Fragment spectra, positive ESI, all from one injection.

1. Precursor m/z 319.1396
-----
87.0552: 7 C3H7N2O+
107.8687: 4
130.0651: 17 C9H8N+
132.0807: 44 C9H10N+
133.0606: 6 C4H9N2O3+
142.0650: 5 C10H8N+
147.0250: 4
159.0916: 100 C10H11N2+
160.0759: 10 C10H10NO+
170.0598: 54 C11H8NO+
175.9586: 5
187.0859: 6 C11H11N2O+
277.3490: 4
285.0867: 11
302.1129: 46 C15H16N3O4+ (loss of NH3)
319.1383: 5 precursor
-----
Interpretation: Likely Trp-Asn, NC(=O)CC(NC(=O)C(N)Cc1c[nH]c2ccccc12)C(=O)O or a close isomer (C15H18N4O4, [M+H]+). Elutes at 1.4 min.
Ranked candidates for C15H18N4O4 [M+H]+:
Trp-Asn, NC(=O)CC(NC(=O)C(N)Cc1c[nH]c2ccccc12)C(=O)O: 0.78
none of these: 0.22

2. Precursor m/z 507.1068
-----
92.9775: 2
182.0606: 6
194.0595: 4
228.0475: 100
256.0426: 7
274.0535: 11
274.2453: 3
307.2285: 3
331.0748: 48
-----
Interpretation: Precursor loses C6H8O6 to 331.0748. Ranked ion formulas (unconfirmed): C22H23N2O10S+, score 0.42. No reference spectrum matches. Elutes at 4.4 min.

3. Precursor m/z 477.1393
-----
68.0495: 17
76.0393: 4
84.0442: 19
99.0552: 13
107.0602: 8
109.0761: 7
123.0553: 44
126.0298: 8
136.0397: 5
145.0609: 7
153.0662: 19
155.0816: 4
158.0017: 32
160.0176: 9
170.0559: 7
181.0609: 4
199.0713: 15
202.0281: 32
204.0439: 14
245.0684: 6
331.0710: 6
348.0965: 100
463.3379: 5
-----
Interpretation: Precursor loses C5H7NO3 to 348.0965. Small ions: 170.0559 C6H8N3O3+, 153.0662 C7H9N2O2+, 145.0609 C5H9N2O3+, 123.0553 C6H7N2O+, 109.0761 C6H9N2+, 107.0602 C6H7N2+, 99.0552 C4H7N2O+, 84.0442 C4H6NO+, 68.0495 C4H6N+. Often a marker: 84.0442 (glutamate or glutamine fragment); isomers are possible. Ranked ion formulas (unconfirmed): C16H25N6O9S+, score 0.32. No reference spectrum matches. Elutes at 2.5 min.

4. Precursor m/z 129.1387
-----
55.0544: 5 C4H7+ (loss of C3H10N2)
55.9346: 8
58.0654: 19 C3H8N+ (loss of C4H9N)
66.9733: 5
72.0809: 9 C4H10N+ (loss of C3H7N)
83.0684: 6
84.0443: 36
84.0806: 49 C5H10N+ (loss of C2H7N)
85.9499: 5
86.0964: 7 C5H12N+ (loss of C2H5N)
112.1121: 100 C7H14N+ (loss of NH3)
129.1386: 70 precursor
-----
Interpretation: Likely formula C7H16N2 ([M+H]+, ion C7H17N2+). Elutes at 3.1 min.
Ranked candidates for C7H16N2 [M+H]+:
3-pyrrolidin-1-ylpropan-1-amine, NCCCN1CCCC1: 0.28
3-(butylideneamino)propan-1-amine, CCCC=NCCCN: 0.04
none of these: 0.68

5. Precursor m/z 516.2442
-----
70.0652: 14 C4H8N+
84.0444: 7 C4H6NO+
86.0963: 43 C5H12N+
91.0637: 9
120.0826: 6
137.0596: 68 C8H9O2+
137.9419: 6
163.0753: 25 C10H11O2+
177.0912: 16 C11H13O2+
243.1371: 25 C16H19O2+
261.1492: 7 C16H21O3+
279.1590: 100
441.9611: 7
-----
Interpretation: Best ion formula, uncertain: C25H34N5O7+. This ion alone may not settle the call. Elutes at 3.9 min.

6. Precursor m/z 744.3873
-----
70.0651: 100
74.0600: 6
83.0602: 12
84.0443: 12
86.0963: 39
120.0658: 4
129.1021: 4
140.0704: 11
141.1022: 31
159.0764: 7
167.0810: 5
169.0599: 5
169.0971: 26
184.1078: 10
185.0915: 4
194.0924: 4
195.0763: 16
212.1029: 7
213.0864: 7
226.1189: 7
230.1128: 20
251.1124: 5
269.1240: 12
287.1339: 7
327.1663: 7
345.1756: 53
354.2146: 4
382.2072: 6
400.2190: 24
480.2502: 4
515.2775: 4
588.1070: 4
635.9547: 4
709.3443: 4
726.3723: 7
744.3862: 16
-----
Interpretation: Ranked ion formulas (unconfirmed): C33H59N3NaO14+, score 0.54. Top candidate: [M+Na]+ of C33H59N3O14. Assuming C33H59N3NaO14+: main product ions: 382.2072 C16H32NO9+, 345.1756 C13H29O10+, 327.1663 C17H24N2NaO3+, 287.1339 C10H23O9+, 269.1240 C10H21O8+, 251.1124 C10H19O7+, 230.1128 C9H16N3O4+, 226.1189 C10H16N3O3+, 213.0864 C9H13N2O4+, 212.1029 C9H14N3O3+, 195.0763 C9H11N2O3+, 194.0924 C9H12N3O2+, 184.1078 C8H14N3O2+, 169.0971 C8H13N2O2+, 169.0599 C7H9N2O3+, 167.0810 C8H11N2O2+, 159.0764 C6H11N2O3+, 141.1022 C7H13N2O+, 140.0704 C7H10NO2+, 120.0658 C4H10NO3+, 86.0963 C5H12N+, 84.0443 C4H6NO+, 83.0602 C4H7N2+, 74.0600 C3H8NO+, 70.0651 C4H8N+. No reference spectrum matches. Elutes at 3.6 min.

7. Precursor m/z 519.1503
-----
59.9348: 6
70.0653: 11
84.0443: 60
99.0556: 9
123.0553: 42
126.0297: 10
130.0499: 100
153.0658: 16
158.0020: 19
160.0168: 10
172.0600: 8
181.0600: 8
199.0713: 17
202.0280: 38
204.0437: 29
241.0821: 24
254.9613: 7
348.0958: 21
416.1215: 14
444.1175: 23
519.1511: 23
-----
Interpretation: Precursor loses C2H5NO2 to 444.1175. Small ions: 153.0658 C7H9N2O2+, 130.0499 C5H8NO3+, 123.0553 C6H7N2O+, 99.0556 C4H7N2O+, 84.0443 C4H6NO+, 70.0653 C4H8N+. Often a marker: 84.0443 (glutamate or glutamine fragment); isomers are possible. No formula scored well. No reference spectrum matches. Elutes at 3.4 min.

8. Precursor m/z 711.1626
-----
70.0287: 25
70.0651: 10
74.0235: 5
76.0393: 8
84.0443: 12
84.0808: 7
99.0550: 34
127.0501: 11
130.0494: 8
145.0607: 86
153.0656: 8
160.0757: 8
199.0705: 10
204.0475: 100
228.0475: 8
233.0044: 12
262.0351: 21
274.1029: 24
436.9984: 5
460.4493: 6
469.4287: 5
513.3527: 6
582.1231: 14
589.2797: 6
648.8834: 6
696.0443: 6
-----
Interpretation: Small ions: 153.0656 C7H9N2O2+, 145.0607 C5H9N2O3+, 130.0494 C5H8NO3+, 127.0501 C5H7N2O2+, 99.0550 C4H7N2O+, 84.0808 C5H10N+, 84.0443 C4H6NO+, 76.0393 C2H6NO2+, 70.0651 C4H8N+, 70.0287 C3H4NO+. No formula scored well. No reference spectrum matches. Elutes at 4.0 min.

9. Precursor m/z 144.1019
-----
50.9011: 5
55.0548: 8 C4H7+ (loss of C3H7NO2)
56.0498: 6 C3H6N+ (loss of C4H8O2)
56.9651: 6
57.0701: 5 C4H9+ (loss of C3H5NO2)
69.0700: 16 C5H9+ (loss of C2H5NO2)
70.0652: 27 C4H8N+ (loss of C3H6O2)
76.9533: 5
84.0444: 11 C4H6NO+ (loss of C3H8O)
84.9596: 100
85.0285: 6 C4H5O2+ (loss of C3H9N)
86.0962: 5 C5H12N+ (loss of C2H2O2)
88.0392: 72 C3H6NO2+ (loss of C4H8)
92.0611: 5
98.0601: 83 C5H8NO+ (loss of C2H6O)
98.0963: 63 C6H12N+ (loss of CH2O2)
102.0549: 7 C4H8NO2+ (loss of C3H6)
102.9705: 18
116.1072: 9 C6H14NO+ (loss of CO)
116.9650: 6
116.9719: 28
117.9798: 12
120.9652: 9
144.1019: 27 precursor
-----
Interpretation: Ion formula C7H14NO2+; adduct and structure open. Elutes at 1.2 min.

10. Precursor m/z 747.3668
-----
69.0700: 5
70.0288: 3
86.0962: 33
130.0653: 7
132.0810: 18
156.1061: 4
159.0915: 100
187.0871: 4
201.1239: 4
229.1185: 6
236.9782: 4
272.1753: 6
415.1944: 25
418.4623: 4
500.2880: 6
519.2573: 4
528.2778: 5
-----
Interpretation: Small ions: 159.0915 C10H11N2+, 132.0810 C9H10N+, 130.0653 C9H8N+, 86.0962 C5H12N+, 69.0700 C5H9+. Often a marker: 159.0915 (tryptophan immonium), 86.0962 (leucine or isoleucine immonium); isomers are possible. Ranked ion formulas (unconfirmed): C36H56N2NaO13+, score 0.08. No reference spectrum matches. Elutes at 4.2 min.

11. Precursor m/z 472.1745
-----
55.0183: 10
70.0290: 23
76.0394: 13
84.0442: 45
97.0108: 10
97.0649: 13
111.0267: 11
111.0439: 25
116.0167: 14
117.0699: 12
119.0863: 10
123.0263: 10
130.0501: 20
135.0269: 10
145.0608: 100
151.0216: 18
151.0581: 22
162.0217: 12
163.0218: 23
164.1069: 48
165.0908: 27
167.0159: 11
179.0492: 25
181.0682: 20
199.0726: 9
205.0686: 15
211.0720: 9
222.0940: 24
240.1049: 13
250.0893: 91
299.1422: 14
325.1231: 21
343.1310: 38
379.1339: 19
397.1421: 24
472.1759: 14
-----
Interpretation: Precursor loses C2H5NO2 to 397.1421, C5H7NO3 to 343.1310. Small ions: 164.1069 C10H14NO+, 145.0608 C5H9N2O3+, 130.0501 C5H8NO3+, 117.0699 C9H9+, 111.0439 C6H7O2+, 97.0649 C6H9O+, 84.0442 C4H6NO+, 76.0394 C2H6NO2+, 70.0290 C3H4NO+, 55.0183 C3H3O+. Often a marker: 84.0442 (glutamate or glutamine fragment); isomers are possible. Ranked ion formulas (unconfirmed): C20H30N3O8S+, score 0.31. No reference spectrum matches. Elutes at 4.6 min.

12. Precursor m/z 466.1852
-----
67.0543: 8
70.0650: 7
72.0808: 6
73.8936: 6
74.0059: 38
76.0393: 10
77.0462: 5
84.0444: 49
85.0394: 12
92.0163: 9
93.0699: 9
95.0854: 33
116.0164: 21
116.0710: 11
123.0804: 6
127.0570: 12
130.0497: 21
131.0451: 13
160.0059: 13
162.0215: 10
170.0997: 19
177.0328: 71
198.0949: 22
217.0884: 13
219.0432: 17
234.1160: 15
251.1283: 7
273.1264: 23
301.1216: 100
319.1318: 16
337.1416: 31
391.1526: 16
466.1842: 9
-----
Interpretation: Precursor loses C2H5NO2 to 391.1526, C5H7NO3 to 337.1416. Ranked ion formulas (unconfirmed): C18H32N3O9S+, score 0.51. Top candidate: [M+H]+ of C18H31N3O9S. Assuming C18H32N3O9S+: fragment formulas: 391.1526 C16H27N2O7S+, 337.1416 C13H25N2O6S+, 319.1318 C13H23N2O5S+, 301.1216 C13H21N2O4S+, 273.1264 C12H21N2O3S+, 251.1283 C14H19O4+, 234.1160 C10H20NO3S+, 198.0949 C10H16NOS+, 170.0997 C9H16NS+, 162.0215 C5H8NO3S+, 160.0059 C5H6NO3S+, 131.0451 C4H7N2O3+, 130.0497 C5H8NO3+, 127.0570 C7H11S+, 123.0804 C8H11O+, 116.0710 C5H10NO2+, 116.0164 C4H6NOS+, 95.0854 C7H11+, 93.0699 C7H9+, 92.0163 C2H6NOS+, 85.0394 C3H5N2O+, 84.0444 C4H6NO+, 76.0393 C2H6NO2+, 74.0059 C2H4NS+, 72.0808 C4H10N+, 70.0650 C4H8N+, 67.0543 C5H7+. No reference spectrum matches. Elutes at 4.1 min.

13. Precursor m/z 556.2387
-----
70.0651: 29 C4H8N+
84.0443: 18 C4H6NO+
84.0803: 5 C5H10N+
86.0961: 26 C5H12N+
101.0708: 14 C4H9N2O+
103.0538: 7 C8H7+
110.0712: 13 C5H8N3+
120.0805: 6 C8H10N+
122.0366: 6
131.0492: 10 C9H7O+
133.0649: 15 C9H9O+
137.0597: 100 C8H9O2+
143.1177: 10 C7H15N2O+
151.0746: 5 C9H11O2+
156.0763: 5 C6H10N3O2+
163.0751: 30 C10H11O2+
171.1125: 6 C8H15N2O2+
175.0749: 5 C11H11O2+
176.0859: 5 C6H14N3OS+
178.9074: 5
234.0237: 5
295.1329: 12
299.1722: 9
327.1578: 26
-----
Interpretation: Likely formula C22H39N5O8S ([M+Na]+, ion C22H39N5NaO8S+). This ion alone may not settle the call. Elutes at 4.0 min.

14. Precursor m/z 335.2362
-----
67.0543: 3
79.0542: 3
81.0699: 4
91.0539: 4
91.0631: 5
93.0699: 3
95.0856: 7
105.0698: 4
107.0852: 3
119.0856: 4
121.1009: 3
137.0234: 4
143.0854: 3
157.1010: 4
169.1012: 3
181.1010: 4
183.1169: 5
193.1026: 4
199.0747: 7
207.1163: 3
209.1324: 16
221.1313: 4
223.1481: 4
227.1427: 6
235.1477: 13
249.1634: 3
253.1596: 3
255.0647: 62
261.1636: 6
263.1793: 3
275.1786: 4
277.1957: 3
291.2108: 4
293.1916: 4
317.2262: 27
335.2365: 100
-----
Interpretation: Best ion formula, uncertain: C24H31O+. The call may need more than this one scan. Elutes at 4.5 min.

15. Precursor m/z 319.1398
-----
70.0286: 6 C3H4NO+
87.0552: 16 C3H7N2O+
130.0653: 73 C9H8N+
132.0808: 10 C9H10N+
144.0804: 11 C10H10N+
146.0600: 56 C9H8NO+
159.0919: 10 C10H11N2+
169.0758: 12 C11H9N2+
170.0603: 18 C11H8NO+
171.0915: 13 C11H11N2+
188.0708: 100 C11H10NO2+
199.0864: 7 C12H11N2O+
205.0968: 20 C11H13N2O2+
215.0817: 10 C12H11N2O2+
243.0764: 16 C13H11N2O3+ (loss of C2H8N2O)
260.1029: 14 C13H14N3O3+ (loss of C2H5NO)
273.1357: 9
284.1032: 7 C15H14N3O3+ (loss of H2O + NH3)
285.0863: 39
302.1136: 40 C15H16N3O4+ (loss of NH3)
312.0301: 7
319.1400: 11 precursor
-----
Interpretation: Likely Asn-Trp, NC(=O)CC(N)C(=O)NC(Cc1c[nH]c2ccccc12)C(=O)O or a close isomer (C15H18N4O4, [M+H]+). Class: Carboxylic acids and derivatives. Elutes at 3.3 min.
Ranked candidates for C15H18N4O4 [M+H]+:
Asn-Trp, NC(=O)CC(N)C(=O)NC(Cc1c[nH]c2ccccc12)C(=O)O: 0.71
none of these: 0.29

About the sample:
Organism or sample type: Mus musculus
Mass spectrometer: Q Exactive
This injection: material: gallbladder; extract: 70% methanol
Project: BAAT knockout mouse metabolome
Repository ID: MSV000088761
